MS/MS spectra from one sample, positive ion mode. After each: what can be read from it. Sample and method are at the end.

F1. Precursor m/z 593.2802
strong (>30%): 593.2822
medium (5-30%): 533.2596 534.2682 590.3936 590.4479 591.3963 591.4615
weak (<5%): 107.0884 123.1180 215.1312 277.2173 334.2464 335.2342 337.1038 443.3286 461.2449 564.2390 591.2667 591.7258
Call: Mass differences fit C2H4O2 to 533.2596. Small ions: 123.1180 C9H15+. Formula: undetermined. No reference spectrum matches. Observed at 8.3 min.

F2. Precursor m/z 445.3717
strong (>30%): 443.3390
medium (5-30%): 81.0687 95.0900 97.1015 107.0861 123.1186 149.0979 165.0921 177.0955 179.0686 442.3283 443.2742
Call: The ion is C29H49O3+. A better scan would help confirm this. Much of the strong signal is not assigned to this ion. Observed at 8.2 min.

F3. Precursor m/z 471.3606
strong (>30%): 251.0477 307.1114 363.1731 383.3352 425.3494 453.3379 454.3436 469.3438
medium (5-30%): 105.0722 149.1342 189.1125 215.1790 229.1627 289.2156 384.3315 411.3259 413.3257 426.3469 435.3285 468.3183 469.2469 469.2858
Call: Mass differences fit CH2O2 to 425.3494. Small ions: 149.1342 C11H17+. Formula: undetermined. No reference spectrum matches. Observed at 7.8 min.

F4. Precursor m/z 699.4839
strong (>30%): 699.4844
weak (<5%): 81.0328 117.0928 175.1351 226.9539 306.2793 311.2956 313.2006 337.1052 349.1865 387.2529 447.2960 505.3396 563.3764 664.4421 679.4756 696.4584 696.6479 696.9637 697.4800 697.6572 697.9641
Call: Mass differences fit HF to 679.4756, H2O + NH3 to 664.4421. Formula: undetermined. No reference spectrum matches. Observed at 9.0 min.

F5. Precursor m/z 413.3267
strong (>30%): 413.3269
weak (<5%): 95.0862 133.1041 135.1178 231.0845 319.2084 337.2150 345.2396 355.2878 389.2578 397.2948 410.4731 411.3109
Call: Small ions: 135.1178 C10H15+. Tentative formulas, best first: C24H45O5+, score 0.15. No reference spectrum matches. Observed at 7.6 min.

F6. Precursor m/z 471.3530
strong (>30%): 251.0511 307.1106 363.1755 383.3346 [C27H43O+] 425.3431 [C29H45O2+] 453.3419 [C30H45O3+] 454.3408
medium (5-30%): 69.0709 [C5H9+] 95.0857 [C7H11+] 109.0995 125.0624 147.1151 163.1496 [C12H19+] 185.1362 189.1172 191.1792 [C14H23+] 205.1626 229.1555 311.1882 339.2706 [C24H35O+] 364.1761 367.3075 384.3381 414.3244 426.3448 435.3268 [C30H43O2+] 468.3163 469.3412
Call: Tentative composition C30H47O4+. Observed at 7.8 min.
Possible structures for C30H46O4 [M+H]+ (probability): enoxolone, CC1(C(=O)O)CCC2(C)CCC3(C)C(=CC(=O)C4C5(C)CCC(O)C(C)(C)C5CCC43C)C2C1 (0.12) | Nigranoic acid, C=C(C)C1CCC2C3(C)CCC(C(C)CCC=C(C)C(=O)O)C3(C)CCC23CC13CCC(=O)O (0.06) | Dillenic acid B, CC1(C(=O)O)CCC2(C)CCC3(C)C(=CCC4C5(C)CC(=O)C(O)C(C)(C)C5CCC43C)C2C1 (0.04) | none of these (0.78)

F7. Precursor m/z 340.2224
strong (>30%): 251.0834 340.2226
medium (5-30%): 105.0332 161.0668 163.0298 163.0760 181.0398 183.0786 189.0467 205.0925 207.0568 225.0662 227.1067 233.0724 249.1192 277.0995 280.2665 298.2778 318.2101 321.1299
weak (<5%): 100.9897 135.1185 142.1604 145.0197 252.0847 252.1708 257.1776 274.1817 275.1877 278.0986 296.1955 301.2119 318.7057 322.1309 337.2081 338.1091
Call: Small ions: 142.1604 C9H20N+, 135.1185 C10H15+. Formula: undetermined. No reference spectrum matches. Observed at 7.4 min.

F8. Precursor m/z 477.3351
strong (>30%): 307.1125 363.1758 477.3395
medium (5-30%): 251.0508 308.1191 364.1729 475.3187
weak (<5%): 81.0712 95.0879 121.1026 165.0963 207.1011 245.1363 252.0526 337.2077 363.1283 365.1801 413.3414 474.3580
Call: Small ions: 121.1026 C9H13+, 81.0712 C6H9+. Formula: undetermined. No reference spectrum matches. Observed at 8.0 min.

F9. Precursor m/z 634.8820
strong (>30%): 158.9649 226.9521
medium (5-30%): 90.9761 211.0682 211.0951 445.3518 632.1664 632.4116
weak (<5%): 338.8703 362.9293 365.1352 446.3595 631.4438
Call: Reads as inorganic or metal-containing ion. Observed at 9.7 min.

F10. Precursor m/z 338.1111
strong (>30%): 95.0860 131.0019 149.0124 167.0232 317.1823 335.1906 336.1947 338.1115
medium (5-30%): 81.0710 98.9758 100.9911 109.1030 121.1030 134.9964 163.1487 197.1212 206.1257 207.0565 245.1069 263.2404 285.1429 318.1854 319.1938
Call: Small ions: 121.1030 C9H13+, 109.1030 C8H13+, 81.0710 C6H9+. Formula: undetermined. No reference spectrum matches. Observed at 7.6 min.

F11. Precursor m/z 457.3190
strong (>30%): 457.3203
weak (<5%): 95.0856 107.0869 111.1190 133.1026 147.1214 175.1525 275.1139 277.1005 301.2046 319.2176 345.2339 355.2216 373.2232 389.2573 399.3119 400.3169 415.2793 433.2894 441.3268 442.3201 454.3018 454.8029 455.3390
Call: Mass differences fit C5H8 to 389.2573. Small ions: 111.1190 C8H15+, 107.0869 C8H11+. Formula: undetermined. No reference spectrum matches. Observed at 7.5 min.

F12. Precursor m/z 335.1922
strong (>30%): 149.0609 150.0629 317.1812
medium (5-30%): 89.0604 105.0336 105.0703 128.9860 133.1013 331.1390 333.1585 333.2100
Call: Mass differences fit H2O to 317.1812. Small ions: 89.0604 C4H9O2+. Possible markers: 89.0604 (polyethylene glycol unit). Formula: undetermined. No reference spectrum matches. Observed at 7.7 min.

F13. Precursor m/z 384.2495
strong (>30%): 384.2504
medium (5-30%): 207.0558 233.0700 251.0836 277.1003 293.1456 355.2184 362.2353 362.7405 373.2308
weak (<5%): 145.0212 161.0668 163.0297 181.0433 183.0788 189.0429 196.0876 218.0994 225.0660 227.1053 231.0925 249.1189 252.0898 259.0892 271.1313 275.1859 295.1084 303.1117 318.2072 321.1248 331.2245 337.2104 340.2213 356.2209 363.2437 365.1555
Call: Probably not a sample metabolite as such: calcium adduct ion, CaC16H39N3O3Na+. Observed at 7.4 min.

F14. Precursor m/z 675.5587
strong (>30%): 357.2805 [C24H37O2+] 358.2851 365.1399
medium (5-30%): 129.9902 135.1157 [C10H15+] 149.1331 [C11H17+] 158.9628 163.1468 [C12H19+] 215.1786 [C16H23+] 226.9526 229.1952 [C17H25+] 247.2413 [C18H31+] 265.2567 265.9666 283.2627 [C18H35O2+] 284.2661 311.2749 [C23H35+] 337.1075 338.1097 339.2669 [C24H35O+] 340.2739 357.2278 [C19H33O6+] 359.2830 654.1039 654.4423 654.7746 672.4487 673.4590 673.7950
weak (<5%): 147.1172 [C11H15+] 167.1116 175.1483 [C13H19+] 181.1208 [C11H17O2+] 261.1892 366.1344
Call: Tentative composition C42H75O6+. Observed at 9.9 min.
Possible structures for C42H74O6 [M+H]+ (probability): CCCCCCC(O)CCCCCCCCCCC(=O)OC1CCC2(C)C(CCC3C2CC(O)C2(C)C(C(C)CCC(=O)O)CCC32)C1 (in silico) (0.07) | CCCCCCC(O)CCCCCCCCCCC(=O)OC1CCC2(C)C(C1)CC(O)C1C2CCC2(C)C(C(C)CCC(=O)O)CCC12 (in silico) (0.04) | none of these (0.89)

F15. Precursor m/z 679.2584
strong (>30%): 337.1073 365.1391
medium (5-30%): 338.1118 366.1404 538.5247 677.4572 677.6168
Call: Tentative formulas, best first: C40H39O10+, score 0.28. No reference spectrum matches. Observed at 9.1 min.

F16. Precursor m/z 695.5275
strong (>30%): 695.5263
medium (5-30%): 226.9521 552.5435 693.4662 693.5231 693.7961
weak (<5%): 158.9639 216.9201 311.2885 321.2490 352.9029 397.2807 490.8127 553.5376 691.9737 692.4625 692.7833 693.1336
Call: Reads as inorganic or metal-containing ion. Observed at 9.6 min.

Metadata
Sample origin: Homo sapiens
MS platform: impact
Sample metadata: clinical group: type 1 diabetes; method: C18 reverse phase, positive ESI, Bruker Maxis Impact; material: feces; extract: methanol-water (1:1)
Title: SEED Grants - - Fecal
Keywords: GNPS, SEED Grants, Metabolomics, Fecal
